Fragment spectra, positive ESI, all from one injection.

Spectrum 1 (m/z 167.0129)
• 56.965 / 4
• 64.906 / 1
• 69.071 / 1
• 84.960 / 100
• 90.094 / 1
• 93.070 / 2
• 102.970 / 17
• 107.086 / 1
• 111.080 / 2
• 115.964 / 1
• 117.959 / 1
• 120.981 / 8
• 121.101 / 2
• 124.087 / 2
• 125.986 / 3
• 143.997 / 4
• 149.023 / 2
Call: Reads as inorganic or metal-containing ion. Confidence 0.80. Elutes at 4.7 min.

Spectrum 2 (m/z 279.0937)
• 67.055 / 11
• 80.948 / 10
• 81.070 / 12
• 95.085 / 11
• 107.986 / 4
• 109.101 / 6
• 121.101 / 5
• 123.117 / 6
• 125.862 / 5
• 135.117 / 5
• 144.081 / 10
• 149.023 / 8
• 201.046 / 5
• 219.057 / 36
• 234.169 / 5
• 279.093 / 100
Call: Ion formula C18H16OP+; adduct and structure open. Elutes at 4.8 min.

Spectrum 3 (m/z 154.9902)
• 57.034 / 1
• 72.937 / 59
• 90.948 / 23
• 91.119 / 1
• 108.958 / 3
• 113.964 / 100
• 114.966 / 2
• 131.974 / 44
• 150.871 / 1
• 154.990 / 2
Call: Reads as inorganic or metal-containing ion. Confidence 0.80. Elutes at 4.8 min.

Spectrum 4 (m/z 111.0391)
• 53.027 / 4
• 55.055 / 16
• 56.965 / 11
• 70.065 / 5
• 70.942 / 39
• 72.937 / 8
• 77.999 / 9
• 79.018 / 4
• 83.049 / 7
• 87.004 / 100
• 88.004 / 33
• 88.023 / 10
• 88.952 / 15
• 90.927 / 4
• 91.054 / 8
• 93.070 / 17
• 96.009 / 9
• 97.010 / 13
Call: No confident formula. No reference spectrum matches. Elutes at 4.8 min.

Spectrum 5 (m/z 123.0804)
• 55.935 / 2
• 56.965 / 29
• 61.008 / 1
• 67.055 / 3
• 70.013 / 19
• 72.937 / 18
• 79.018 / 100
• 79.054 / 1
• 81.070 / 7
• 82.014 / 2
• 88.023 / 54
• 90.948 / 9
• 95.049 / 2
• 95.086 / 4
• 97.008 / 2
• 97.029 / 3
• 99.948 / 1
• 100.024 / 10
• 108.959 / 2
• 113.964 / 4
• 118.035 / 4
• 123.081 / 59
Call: C8H11O+; most likely C8H10O as [M+H]+. No structure assigned. Elutes at 4.9 min.

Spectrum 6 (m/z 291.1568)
• 55.055 / 5 "C4H7+"
• 69.070 / 6 "C5H9+"
• 81.070 / 10 "C6H9+"
• 95.085 / 11 "C7H11+"
• 105.070 / 8 "C8H9+"
• 107.085 / 6 "C8H11+"
• 117.069 / 6 "C9H9+"
• 119.085 / 12 "C9H11+"
• 131.086 / 7 "C10H11+"
• 133.101 / 6 "C10H13+"
• 135.081 / 7 "C9H11O+"
• 145.102 / 7 "C11H13+"
• 147.080 / 8 "C10H11O+"
• 273.186 / 14
• 291.157 / 100 "precursor"
Call: C15H24NaO4+; most likely C15H24O4 as [M+Na]+. No structure assigned. Confidence 0.73. Elutes at 4.9 min.

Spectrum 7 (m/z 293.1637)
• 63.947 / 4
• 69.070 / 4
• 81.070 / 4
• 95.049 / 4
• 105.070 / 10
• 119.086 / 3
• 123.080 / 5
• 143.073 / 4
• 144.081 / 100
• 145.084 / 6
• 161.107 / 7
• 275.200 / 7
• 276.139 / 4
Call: Candidate ion formulas, none certain: C11H25N4O3S+ 0.56. If right, neutral C11H24N4O3S, [M+H]+. Under C11H25N4O3S+: fragment formulas: 161.107 C10H13N2+, 144.081 C10H10N+, 123.080 C8H11O+, 105.070 C8H9+. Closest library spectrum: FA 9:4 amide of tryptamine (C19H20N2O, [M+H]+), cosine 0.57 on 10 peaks; too weak to name it. Elutes at 5.0 min.

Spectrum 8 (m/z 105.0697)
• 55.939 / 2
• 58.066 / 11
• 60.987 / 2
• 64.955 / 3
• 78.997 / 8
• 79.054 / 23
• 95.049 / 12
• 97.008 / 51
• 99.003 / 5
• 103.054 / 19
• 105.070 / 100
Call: Ion formula C8H9+; adduct and structure open. Elutes at 5.0 min.

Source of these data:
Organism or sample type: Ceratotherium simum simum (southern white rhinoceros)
Mass spectrometer: Q Exactive
Preparation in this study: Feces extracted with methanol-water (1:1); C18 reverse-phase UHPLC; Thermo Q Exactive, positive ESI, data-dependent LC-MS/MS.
Sample: health: healthy; extract: methanol-water (1:1); material: feces; method: C18 reverse phase, positive ESI, Q Exactive; latitude and longitude as deposited: 32.88 N, 117.23 W; setting: zoo; sex: female
Data set: SD Zoo - Rhino fecal samples 2019
Accession: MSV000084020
